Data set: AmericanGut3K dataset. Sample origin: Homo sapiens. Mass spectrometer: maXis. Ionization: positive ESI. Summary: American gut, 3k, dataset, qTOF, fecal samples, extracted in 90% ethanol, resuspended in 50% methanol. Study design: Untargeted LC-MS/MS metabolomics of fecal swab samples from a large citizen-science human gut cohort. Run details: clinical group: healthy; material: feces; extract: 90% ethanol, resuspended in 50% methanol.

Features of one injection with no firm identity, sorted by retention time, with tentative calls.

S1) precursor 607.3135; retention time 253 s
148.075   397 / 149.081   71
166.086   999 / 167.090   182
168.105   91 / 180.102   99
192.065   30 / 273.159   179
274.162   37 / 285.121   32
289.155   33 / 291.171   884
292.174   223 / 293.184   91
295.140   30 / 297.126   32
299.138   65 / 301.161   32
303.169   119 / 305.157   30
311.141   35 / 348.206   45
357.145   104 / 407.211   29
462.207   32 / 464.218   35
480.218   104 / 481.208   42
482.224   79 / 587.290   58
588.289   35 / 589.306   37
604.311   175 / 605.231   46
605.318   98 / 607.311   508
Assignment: Likely formula C33H42N4O7 ([M+H]+, ion C33H43N4O7+). Class: Tetrapyrroles and derivatives.
Peaks:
  148.075 C9H10NO+
  166.086 C9H12NO2+
  180.102 C10H14NO2+
  273.159 C16H21N2O2+
  291.171 C16H23N2O3+
  299.138 C17H19N2O3+
  303.169 C17H23N2O3+
  348.206 C22H26N3O+
  357.145 C19H21N2O5+
  481.208 C25H29N4O6+ loss of C8H14O
  607.311 precursor

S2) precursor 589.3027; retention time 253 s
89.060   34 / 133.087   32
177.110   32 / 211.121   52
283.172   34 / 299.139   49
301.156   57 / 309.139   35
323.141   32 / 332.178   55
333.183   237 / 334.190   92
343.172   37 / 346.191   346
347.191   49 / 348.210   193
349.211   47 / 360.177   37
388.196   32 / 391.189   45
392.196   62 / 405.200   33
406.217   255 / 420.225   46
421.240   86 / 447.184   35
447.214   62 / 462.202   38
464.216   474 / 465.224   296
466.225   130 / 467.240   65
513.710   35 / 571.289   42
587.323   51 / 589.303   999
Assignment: Likely formula C33H40N4O6 ([M+H]+, ion C33H41N4O6+). Class: Tetrapyrroles and derivatives.
Peaks:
  299.139 C17H19N2O3+
  301.156 C20H19N3+•
  334.190 C21H24N3O+
  346.191 C22H24N3O+
  347.191 C14H27N4O6+
  391.189 C25H27O4+ loss of C8H14N4O2
  392.196 C23H26N3O3+ loss of C10H15NO3
  405.200 C21H29N2O6+ loss of C12H12N2
  406.217 C29H28NO+ loss of C4H13N3O5
  421.240 C30H31NO+•
  447.214 C26H29N3O4+•
  462.202 C26H28N3O5+ loss of C7H13NO
  464.216 C26H30N3O5+ loss of C7H11NO
  465.224 C26H31N3O5+•
  467.240 C26H33N3O5+•
  571.289 C33H39N4O5+ loss of H2O
  589.303 precursor
Chance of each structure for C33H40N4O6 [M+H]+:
  CC=C1C(=CC2=NC(=Cc3[nH]c(CC4NC(=O)C(CC)=C4C)c(C)c3CCC(=O)O)C(CCC(=O)O)=C2C)NC(=O)C1C (in silico): 10%
  not listed: 90%

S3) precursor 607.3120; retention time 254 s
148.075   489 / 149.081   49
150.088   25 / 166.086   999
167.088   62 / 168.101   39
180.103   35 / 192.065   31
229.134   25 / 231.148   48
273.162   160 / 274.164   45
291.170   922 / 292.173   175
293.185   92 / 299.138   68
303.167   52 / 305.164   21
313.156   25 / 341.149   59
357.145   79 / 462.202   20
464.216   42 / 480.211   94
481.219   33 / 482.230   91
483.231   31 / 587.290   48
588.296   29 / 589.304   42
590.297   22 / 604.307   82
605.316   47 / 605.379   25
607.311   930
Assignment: Likely formula C33H42N4O7 ([M+H]+, ion C33H43N4O7+). Class: Tetrapyrroles and derivatives.
Peaks:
  148.075 C9H10NO+
  166.086 C9H12NO2+
  231.148 C14H19N2O+
  291.170 C16H23N2O3+
  293.185 C16H25N2O3+
  299.138 C17H19N2O3+
  341.149 C19H21N2O4+
  357.145 C19H21N2O5+
  464.216 C26H30N3O5+ loss of C7H13NO2
  480.211 C26H30N3O6+ loss of C7H13NO
  607.311 precursor

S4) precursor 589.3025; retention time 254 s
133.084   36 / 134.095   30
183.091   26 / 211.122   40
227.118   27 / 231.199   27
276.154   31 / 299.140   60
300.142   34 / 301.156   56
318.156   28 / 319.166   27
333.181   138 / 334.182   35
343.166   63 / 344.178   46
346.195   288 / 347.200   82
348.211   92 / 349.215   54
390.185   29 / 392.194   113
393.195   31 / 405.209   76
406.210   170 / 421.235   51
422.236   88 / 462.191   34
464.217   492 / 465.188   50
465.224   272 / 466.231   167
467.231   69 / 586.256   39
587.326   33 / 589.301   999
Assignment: Likely formula C33H40N4O6 ([M+H]+, ion C33H41N4O6+). Class: Tetrapyrroles and derivatives.
Peaks:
  183.091 C12H11N2+
  211.122 C14H15N2+
  227.118 C14H15N2O+
  276.154 C11H22N3O5+
  299.140 C20H17N3+•
  301.156 C20H19N3+•
  333.181 C18H25N2O4+
  343.166 C22H21N3O+•
  349.215 C24H29O2+
  392.194 C20H28N2O6+•
  393.195 C27H25N2O+ loss of C6H16N2O5
  405.209 C29H27NO+•
  406.210 C21H30N2O6+•
  421.235 C25H31N3O3+•
  462.191 C27H28NO6+ loss of C6H13N3
  464.217 C26H30N3O5+ loss of C7H11NO
  465.188 C25H27N3O6+•
  465.224 C26H31N3O5+•
  589.301 precursor
Chance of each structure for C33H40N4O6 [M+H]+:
  CC=C1C(=CC2=NC(=Cc3[nH]c(CC4NC(=O)C(CC)=C4C)c(C)c3CCC(=O)O)C(CCC(=O)O)=C2C)NC(=O)C1C (in silico): 10%
  not listed: 90%

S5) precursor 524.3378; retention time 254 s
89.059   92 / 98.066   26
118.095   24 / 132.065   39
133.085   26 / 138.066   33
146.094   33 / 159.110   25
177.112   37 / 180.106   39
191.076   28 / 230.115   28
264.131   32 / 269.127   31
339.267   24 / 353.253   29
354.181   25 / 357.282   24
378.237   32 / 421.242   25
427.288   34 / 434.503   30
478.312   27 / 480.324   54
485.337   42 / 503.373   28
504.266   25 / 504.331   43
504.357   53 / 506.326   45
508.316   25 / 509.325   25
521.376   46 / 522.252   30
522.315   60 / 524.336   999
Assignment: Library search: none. No confident formula. Precursor loses H2O to 506.326, HF to 504.331. By mass alone: 138.066 C6H8N3O+, 133.085 C6H13O3+, 132.065 C5H10NO3+.

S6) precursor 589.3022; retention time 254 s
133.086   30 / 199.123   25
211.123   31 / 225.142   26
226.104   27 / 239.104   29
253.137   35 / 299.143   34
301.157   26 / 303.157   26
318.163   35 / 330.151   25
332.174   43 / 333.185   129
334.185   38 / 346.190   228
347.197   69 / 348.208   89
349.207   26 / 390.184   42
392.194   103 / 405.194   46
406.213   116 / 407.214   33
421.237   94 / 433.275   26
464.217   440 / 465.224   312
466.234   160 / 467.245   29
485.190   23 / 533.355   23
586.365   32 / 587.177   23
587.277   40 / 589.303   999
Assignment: Likely formula C33H40N4O6 ([M+H]+, ion C33H41N4O6+). Class: Tetrapyrroles and derivatives.
Peaks:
  199.123 C13H15N2+
  211.123 C14H15N2+
  299.143 C22H19O+
  332.174 C21H22N3O+
  333.185 C23H25O2+
  346.190 C22H24N3O+
  347.197 C22H25N3O+•
  348.208 C24H28O2+•
  349.207 C14H29N4O6+
  392.194 C20H28N2O6+•
  464.217 C26H30N3O5+ loss of C7H11NO
  465.224 C26H31N3O5+•
  466.234 C26H32N3O5+ loss of C7H9NO
  589.303 precursor
Chance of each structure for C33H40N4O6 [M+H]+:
  CC=C1C(=CC2=NC(=Cc3[nH]c(CC4NC(=O)C(CC)=C4C)c(C)c3CCC(=O)O)C(CCC(=O)O)=C2C)NC(=O)C1C (in silico): 13%
  not listed: 87%

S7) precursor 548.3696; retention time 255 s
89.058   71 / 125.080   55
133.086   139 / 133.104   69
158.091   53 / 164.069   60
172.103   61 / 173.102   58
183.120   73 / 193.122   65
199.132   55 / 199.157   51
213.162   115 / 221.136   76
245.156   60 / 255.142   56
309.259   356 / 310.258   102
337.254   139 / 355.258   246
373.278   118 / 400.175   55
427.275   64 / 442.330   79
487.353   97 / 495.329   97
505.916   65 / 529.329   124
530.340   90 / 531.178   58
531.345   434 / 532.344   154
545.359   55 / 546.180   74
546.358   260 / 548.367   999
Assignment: Ion formula probably C30H50N3O6+. This ion alone may not settle the call.

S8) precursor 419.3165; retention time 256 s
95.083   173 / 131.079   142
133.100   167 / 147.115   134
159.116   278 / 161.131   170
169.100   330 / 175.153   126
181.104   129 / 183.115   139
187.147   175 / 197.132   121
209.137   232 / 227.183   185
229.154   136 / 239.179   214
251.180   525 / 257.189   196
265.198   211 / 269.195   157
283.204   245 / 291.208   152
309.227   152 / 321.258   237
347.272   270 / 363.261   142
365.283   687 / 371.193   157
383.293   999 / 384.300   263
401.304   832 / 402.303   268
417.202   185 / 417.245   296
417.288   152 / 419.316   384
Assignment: Ion formula probably C26H43O4+.

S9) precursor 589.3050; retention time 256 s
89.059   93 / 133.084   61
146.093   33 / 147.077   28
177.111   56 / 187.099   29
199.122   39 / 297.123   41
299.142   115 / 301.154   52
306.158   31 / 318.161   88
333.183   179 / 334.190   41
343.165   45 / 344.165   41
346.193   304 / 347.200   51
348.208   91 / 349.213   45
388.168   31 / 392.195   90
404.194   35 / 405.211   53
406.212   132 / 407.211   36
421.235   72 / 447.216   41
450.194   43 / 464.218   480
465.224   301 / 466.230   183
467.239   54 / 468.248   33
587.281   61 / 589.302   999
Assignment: Likely formula C33H40N4O6 ([M+H]+, ion C33H41N4O6+). Class: Tetrapyrroles and derivatives.
Peaks:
  147.077 C5H11N2O3+
  199.122 C13H15N2+
  297.123 C17H17N2O3+
  299.142 C22H19O+
  301.154 C17H21N2O3+
  318.161 C22H22O2+•
  333.183 C23H25O2+
  343.165 C19H23N2O4+
  348.208 C24H28O2+•
  392.195 C23H26N3O3+ loss of C10H15NO3
  405.211 C20H29N4O5+ loss of C13H12O
  406.212 C24H28N3O3+ loss of C9H13NO3
  407.211 C28H27N2O+ loss of C5H14N2O5
  447.216 C28H31O5+ loss of C5H10N4O
  465.224 C26H31N3O5+•
  467.239 C26H33N3O5+•
  468.248 C26H34N3O5+ loss of C7H7NO
  589.302 precursor
Chance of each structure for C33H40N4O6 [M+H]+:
  CC=C1C(=CC2=NC(=Cc3[nH]c(CC4NC(=O)C(CC)=C4C)c(C)c3CCC(=O)O)C(CCC(=O)O)=C2C)NC(=O)C1C (in silico): 10%
  not listed: 90%

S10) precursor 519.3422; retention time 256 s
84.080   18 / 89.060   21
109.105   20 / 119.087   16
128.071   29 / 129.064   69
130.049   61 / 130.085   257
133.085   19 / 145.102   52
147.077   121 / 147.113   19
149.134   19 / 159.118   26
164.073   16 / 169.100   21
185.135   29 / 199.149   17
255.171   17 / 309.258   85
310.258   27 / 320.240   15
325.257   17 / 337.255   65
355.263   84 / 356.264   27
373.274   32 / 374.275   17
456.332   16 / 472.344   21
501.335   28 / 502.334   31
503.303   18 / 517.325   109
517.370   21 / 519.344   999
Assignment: Ion formula probably C29H47N2O6+. This ion alone may not settle the call.
Peaks:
  84.080 C5H10N+
  130.049 C5H8NO3+
  130.085 C6H12NO2+
  145.102 C11H13+
  147.077 C5H11N2O3+
  147.113 C6H15N2O2+
  169.100 C13H13+
  255.171 C13H23N2O3+
  355.263 C24H35O2+ loss of C5H12N2O4
  519.344 precursor

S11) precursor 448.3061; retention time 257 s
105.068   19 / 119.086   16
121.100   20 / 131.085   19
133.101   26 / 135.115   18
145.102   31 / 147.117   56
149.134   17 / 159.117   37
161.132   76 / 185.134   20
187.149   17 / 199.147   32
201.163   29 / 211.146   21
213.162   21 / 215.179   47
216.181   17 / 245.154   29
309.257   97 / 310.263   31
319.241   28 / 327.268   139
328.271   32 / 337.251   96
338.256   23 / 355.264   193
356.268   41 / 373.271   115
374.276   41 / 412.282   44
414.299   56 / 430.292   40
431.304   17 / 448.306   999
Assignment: The ion is C26H42NO5+.

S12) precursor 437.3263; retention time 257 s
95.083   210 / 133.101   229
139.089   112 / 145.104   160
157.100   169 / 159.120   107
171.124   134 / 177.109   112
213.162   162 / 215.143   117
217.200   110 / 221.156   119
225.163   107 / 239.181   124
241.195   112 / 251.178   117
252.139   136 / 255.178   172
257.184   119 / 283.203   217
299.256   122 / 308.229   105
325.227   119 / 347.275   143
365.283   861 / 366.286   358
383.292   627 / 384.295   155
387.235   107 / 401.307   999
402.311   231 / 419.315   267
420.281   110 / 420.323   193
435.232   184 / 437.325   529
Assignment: Likely formula C26H44O5 ([M+H]+, ion C26H45O5+).

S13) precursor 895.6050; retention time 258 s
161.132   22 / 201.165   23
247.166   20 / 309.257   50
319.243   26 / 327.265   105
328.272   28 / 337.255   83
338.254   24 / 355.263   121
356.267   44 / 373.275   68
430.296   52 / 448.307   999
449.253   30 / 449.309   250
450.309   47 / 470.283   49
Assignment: Ion formula probably C52H83N2O10+.
Peaks:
  309.257 C23H33+
  355.263 C24H35O2+
  448.307 C29H40N2O2+•
  470.283 C35H36N+

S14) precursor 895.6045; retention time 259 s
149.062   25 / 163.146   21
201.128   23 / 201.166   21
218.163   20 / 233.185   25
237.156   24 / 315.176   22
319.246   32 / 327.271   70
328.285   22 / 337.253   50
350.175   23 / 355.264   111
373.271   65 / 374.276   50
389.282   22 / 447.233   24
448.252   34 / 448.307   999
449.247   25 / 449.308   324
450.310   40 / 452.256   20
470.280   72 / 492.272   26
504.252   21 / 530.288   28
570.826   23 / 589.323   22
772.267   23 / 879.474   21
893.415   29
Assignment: Ion formula probably C52H83N2O10+.
Peaks:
  337.253 C24H33O+
  355.264 C24H35O2+
  448.307 C29H40N2O2+•

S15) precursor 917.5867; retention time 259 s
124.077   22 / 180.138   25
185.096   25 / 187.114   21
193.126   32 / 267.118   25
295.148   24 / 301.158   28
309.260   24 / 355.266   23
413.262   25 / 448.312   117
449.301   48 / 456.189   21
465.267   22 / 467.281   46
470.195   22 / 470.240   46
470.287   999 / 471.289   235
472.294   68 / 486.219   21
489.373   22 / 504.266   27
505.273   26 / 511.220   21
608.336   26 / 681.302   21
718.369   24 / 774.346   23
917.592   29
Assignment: Ion formula probably C52H82N2NaO10+.
Peaks:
  448.312 C34H40+•
  470.287 C26H41NNaO5+
  917.592 precursor

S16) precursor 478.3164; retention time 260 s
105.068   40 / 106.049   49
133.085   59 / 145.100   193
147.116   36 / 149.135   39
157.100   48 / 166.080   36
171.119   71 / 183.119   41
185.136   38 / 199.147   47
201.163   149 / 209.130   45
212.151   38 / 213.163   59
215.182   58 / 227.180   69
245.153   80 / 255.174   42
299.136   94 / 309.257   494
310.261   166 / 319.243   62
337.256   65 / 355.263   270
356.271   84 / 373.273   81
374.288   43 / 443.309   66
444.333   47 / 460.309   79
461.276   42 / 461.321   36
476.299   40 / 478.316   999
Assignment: Ion formula probably C27H44NO6+. Class: Steroids and steroid derivatives.
Peaks:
  106.049 C3H8NO3+
  145.100 C11H13+
  147.116 C11H15+
  157.100 C12H13+
  199.147 C15H19+
  201.163 C15H21+
  213.163 C16H21+
  227.180 C17H23+
  245.153 C16H21O2+
  255.174 C18H23O+
  299.136 C14H21NO6+•
  309.257 C23H33+ loss of C4H11NO6
  355.263 C24H35O2+ loss of C3H9NO4
  356.271 C24H36O2+•
  373.273 C24H37O3+ loss of C3H7NO3
  374.288 C20H40NO5+ loss of C7H4O
  478.316 precursor
